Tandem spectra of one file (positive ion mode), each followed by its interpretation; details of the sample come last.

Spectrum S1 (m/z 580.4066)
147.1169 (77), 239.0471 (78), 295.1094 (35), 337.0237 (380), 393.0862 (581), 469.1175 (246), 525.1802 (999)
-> Tentative composition C28H59N3O7P+. This scan alone may not settle the call. Some main peaks are unassigned, so the spectrum may be mixed. RT = 7.8 min

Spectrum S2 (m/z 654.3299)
96.9330 (35), 170.1977 (32), 184.0732 (90, C5H15NO4P+), 241.1663 (35), 369.1828 (136, C19H30O5P+), 393.0871 (45, C15H23O8P2+), 411.7921 (34), 420.7670 (38), 490.0010 (37), 525.1728 (270), 549.5692 (38), 581.2426 (999, C29H43O8P2+ (loss of C4H11N)), 598.2689 (167, C29H46NO8P2+ (loss of C4H8)), 603.5037 (35), 637.3043 (384, C33H51O8P2+ (loss of NH3)), 646.8916 (34), 654.3345 (226, C33H54NO8P2+ precursor)
-> Tentative composition C33H54NO8P2+. RT = 7.8 min.
Chance of each structure for C33H50O8P2 [M+NH4]+: CC(C)(C)c1ccc(OP2(=O)OCC3(CO2)COP(=O)(Oc2ccc(C(C)(C)C)cc2C(C)(C)C)OC3)c(C(C)(C)C)c1 (0.33); other (0.67)

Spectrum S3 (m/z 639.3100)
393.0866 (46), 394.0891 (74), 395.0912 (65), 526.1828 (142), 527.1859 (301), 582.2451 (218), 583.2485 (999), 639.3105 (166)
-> Mass differences fit C4H8 to 583.2485. RT = 7.8 min

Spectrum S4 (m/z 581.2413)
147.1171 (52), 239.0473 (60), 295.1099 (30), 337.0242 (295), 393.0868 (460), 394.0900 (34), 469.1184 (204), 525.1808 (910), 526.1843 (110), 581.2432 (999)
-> Mass differences fit C4H8 to 525.1808. By mass alone: 147.1171 C11H15+. RT = 7.9 min

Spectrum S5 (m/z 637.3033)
337.0237 (61, C11H15O8P2+), 393.0863 (151, C15H23O8P2+), 469.1183 (41, C21H27O8P2+), 525.1804 (373, C25H35O8P2+), 581.2425 (999, C29H43O8P2+ (loss of C4H8)), 637.3055 (131, C33H51O8P2+ precursor)
-> Tentative composition C33H51O8P2+. Another ion of the same compound would help confirm this. RT = 8.0 min

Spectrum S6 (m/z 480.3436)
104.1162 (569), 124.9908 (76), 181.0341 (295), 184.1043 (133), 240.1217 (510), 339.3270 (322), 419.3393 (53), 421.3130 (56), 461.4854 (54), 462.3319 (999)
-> C24H51NO6P+; most likely C24H50NO6P as [M+H]+. No structure assigned. RT = 8.1 min

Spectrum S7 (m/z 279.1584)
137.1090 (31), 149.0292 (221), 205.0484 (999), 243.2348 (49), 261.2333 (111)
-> Composition C16H23O4+; not identified further. This scan alone may not settle the call. Some main peaks are unassigned, so the spectrum may be mixed. RT = 8.2 min

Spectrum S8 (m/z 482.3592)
104.0697 (999, C4H10NO2+), 167.9696 (34), 184.0598 (57), 283.2225 (36), 325.1822 (166), 401.1635 (249), 421.1941 (265), 422.2762 (35), 423.2379 (45), 424.3124 (35), 425.2066 (38), 464.3903 (85), 465.4656 (172)
-> Likely the lipid LPC O-16:0 (C24H52NO6P, [M+H]+). This scan alone may not settle the call. RT = 8.3 min

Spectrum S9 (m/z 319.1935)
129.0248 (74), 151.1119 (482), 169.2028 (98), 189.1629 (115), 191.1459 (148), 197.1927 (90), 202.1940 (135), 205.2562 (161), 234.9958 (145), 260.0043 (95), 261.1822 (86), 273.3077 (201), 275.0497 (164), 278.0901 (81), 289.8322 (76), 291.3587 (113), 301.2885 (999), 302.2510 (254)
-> Unassigned. RT = 8.4 min

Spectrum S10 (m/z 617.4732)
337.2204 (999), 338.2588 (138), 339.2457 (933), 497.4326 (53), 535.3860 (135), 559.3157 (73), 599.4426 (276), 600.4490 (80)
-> Tentative composition C36H66NaO6+. Another ion of the same compound would help confirm this. RT = 8.5 min

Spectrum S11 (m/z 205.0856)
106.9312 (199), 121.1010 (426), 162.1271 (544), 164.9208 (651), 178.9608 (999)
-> Tentative composition C12H13O3+. This scan alone may not settle the call. RT = 8.5 min

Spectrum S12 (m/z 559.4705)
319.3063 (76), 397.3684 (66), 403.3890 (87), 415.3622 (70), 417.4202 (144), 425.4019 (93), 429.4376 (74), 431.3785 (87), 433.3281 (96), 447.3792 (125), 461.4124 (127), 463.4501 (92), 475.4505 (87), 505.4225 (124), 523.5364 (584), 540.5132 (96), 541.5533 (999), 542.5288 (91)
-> Composition C36H63O4+; not identified further. This scan alone may not settle the call. Some main peaks are unassigned, so the spectrum may be mixed. RT = 8.6 min

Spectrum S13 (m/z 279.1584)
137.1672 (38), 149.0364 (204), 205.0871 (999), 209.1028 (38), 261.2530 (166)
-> Composition C16H23O4+; not identified further. This scan alone may not settle the call. RT = 8.6 min

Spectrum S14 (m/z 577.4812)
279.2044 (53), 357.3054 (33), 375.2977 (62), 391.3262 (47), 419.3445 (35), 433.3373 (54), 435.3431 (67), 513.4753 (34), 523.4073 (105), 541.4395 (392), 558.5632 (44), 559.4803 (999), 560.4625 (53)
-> Tentative composition C36H65O5+. Some main peaks are unassigned, so the spectrum may be mixed. RT = 8.7 min

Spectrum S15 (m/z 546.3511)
104.1068 (35), 146.9818 (978, C2H5NaO4P+), 341.3050 (684, C21H41O3+), 363.2874 (31), 487.2791 (999, C23H45NaO7P+ (loss of C3H9N)), 546.3535 (203, C26H54NNaO7P+ precursor)
-> Likely the lipid LPC 18:0 (C26H54NO7P, [M+Na]+). RT = 8.7 min

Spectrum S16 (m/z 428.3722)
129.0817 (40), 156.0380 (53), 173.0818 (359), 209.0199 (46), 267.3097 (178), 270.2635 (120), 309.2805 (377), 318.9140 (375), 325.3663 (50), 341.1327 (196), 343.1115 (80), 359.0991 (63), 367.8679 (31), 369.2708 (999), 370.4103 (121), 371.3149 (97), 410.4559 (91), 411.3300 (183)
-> Tentative composition C25H50NO4+. Some main peaks are unassigned, so the spectrum may be mixed. RT = 8.8 min

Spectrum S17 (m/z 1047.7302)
104.1068 (507, C5H14NO+), 184.0733 (833, C5H15NO4P+), 185.0770 (30), 506.3610 (168), 507.3641 (40), 524.3709 (999), 525.3746 (227)
-> Composition C52H109N2O14P2+; not identified further. RT = 9.1 min

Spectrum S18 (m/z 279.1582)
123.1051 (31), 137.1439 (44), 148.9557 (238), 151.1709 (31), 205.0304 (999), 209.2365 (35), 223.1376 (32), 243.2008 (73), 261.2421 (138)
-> Composition C16H23O4+; not identified further. This scan alone may not settle the call. Some main peaks are unassigned, so the spectrum may be mixed. RT = 9.1 min

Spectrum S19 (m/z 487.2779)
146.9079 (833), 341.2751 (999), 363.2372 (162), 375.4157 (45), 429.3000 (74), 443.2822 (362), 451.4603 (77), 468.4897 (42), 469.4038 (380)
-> Tentative composition C23H45NaO7P+. This scan alone may not settle the call. RT = 9.2 min

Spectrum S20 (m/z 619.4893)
337.2350 (45, C18H34NaO4+), 339.2502 (650, C18H36NaO4+), 619.4905 (999, C36H68NaO6+ precursor)
-> Tentative composition C36H68NaO6+. RT = 9.4 min

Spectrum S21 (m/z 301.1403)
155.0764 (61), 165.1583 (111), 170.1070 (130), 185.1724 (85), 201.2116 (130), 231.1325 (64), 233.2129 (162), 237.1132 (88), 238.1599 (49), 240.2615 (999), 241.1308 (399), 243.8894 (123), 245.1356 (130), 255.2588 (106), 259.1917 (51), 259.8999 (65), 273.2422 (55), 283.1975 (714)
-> Composition C16H22NaO4+; not identified further. Another ion of the same compound would help confirm this. Some main peaks are unassigned, so the spectrum may be mixed. RT = 9.5 min

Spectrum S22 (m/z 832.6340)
97.1009 (68, C7H13+), 111.1169 (37), 117.0909 (147, C6H13O2+), 131.0703 (58, C6H11O3+), 133.0858 (999, C6H13O3+), 135.1018 (32), 175.0963 (45, C8H15O4+), 177.1120 (260, C8H17O4+), 184.0731 (41), 355.0704 (31)
-> [M+NH4]+ of C42H86O14; a weak lead is CCCCCCCCCCCCCCCCOCCOCCOCCOCCOCCOCCOCCOCCOCCOCCOCCOCCOCCO or something close to it. RT = 9.5 min.
Chance of each structure for C42H86O14 [M+NH4]+: CCCCCCCCCCCCCCCCOCCOCCOCCOCCOCCOCCOCCOCCOCCOCCOCCOCCOCCO (0.55); other (0.45)

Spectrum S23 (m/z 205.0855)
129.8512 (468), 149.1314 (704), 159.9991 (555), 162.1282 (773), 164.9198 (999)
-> Tentative composition C12H13O3+. This scan alone may not settle the call. RT = 9.6 min

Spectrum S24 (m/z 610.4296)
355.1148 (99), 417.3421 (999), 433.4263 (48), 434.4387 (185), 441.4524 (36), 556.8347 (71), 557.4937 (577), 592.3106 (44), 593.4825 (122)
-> Tentative composition C34H60NO8+. This scan alone may not settle the call. RT = 9.6 min

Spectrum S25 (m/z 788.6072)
97.1009 (67, C7H13+), 111.1166 (35), 117.0906 (112, C6H13O2+), 131.0699 (32), 133.0858 (999, C6H13O3+), 177.1122 (287, C8H17O4+), 184.0733 (151, C9H12O4+•), 221.1382 (44, C10H21O5+)
-> [M+NH4]+ of C40H82O13; a weak lead is CCCCCCCCCCCCCCCCOCCOCCOCCOCCOCCOCCOCCOCCOCCOCCOCCOCCO or something close to it. RT = 9.6 min.
Chance of each structure for C40H82O13 [M+NH4]+: CCCCCCCCCCCCCCCCOCCOCCOCCOCCOCCOCCOCCOCCOCCOCCOCCOCCO (0.56); CCCCCCCCC(CCCCCC)COCCOCCOCCOCCOCCOCCOCCOCCOCCOCCOCCOCCO (0.04); other (0.40)

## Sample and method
Organism: Homo sapiens
Mass spectrometer: LTQ Velos ETD
Material: blood plasma
Method: LC-MS/MS lipidomics positive mode
Clinical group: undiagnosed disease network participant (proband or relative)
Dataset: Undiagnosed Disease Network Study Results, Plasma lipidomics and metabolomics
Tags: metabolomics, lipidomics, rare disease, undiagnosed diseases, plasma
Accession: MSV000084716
